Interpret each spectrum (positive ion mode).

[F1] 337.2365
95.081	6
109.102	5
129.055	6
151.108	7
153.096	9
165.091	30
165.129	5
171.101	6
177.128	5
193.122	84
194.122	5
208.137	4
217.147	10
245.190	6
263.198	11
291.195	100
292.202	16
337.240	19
Tentatively the lipid FA 18:4;O2 ethyl ester (C20H32O4, [M+H]+). RT 421 s.
Peak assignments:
- 109.102 = C8H13+
- 129.055 = C6H9O3+
- 165.091 = C10H13O2+ (loss of C10H20O2)
- 171.101 = C9H15O3+ (loss of C11H18O)
- 177.128 = C12H17O+ (loss of C8H16O3)
- 193.122 = C12H17O2+ (loss of C8H16O2)
- 245.190 = C17H25O+ (loss of C3H8O3)
- 263.198 = C17H27O2+ (loss of C3H6O2)
- 291.195 = C18H27O3+ (loss of C2H6O)
- 337.240 = C20H33O4+ precursor

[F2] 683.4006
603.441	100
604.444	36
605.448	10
C31H64NaO12S+; most likely C31H64O12S as [M+Na]+. No structure assigned. RT 449 s.
Peak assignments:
- 603.441 = C31H64NaO9+ (loss of SO3)
Ranked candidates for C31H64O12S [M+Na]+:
- CCCCCCCCCCCCCCCOCCOCCOCCOCCOCCOCCOCCOCCOS(=O)(=O)O (in silico): 19%
- other: 81%

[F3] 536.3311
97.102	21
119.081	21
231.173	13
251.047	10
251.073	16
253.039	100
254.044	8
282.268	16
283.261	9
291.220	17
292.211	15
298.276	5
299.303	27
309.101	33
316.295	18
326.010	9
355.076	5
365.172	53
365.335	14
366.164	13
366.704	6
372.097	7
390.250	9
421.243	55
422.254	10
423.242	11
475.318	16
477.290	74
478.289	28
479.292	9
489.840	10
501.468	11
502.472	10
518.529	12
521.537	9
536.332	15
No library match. Formula: undetermined. Fragments with one fitting formula: 119.081 C4H11N2O2+, 97.102 C7H13+. RT 536 s.

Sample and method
Source: Homo sapiens
Instrument: maXis
Preparation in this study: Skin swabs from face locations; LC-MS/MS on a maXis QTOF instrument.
Time: day 1, 24 hours after first use
Material: facial skin swab
Treatment: Colgate facial cleanser
Data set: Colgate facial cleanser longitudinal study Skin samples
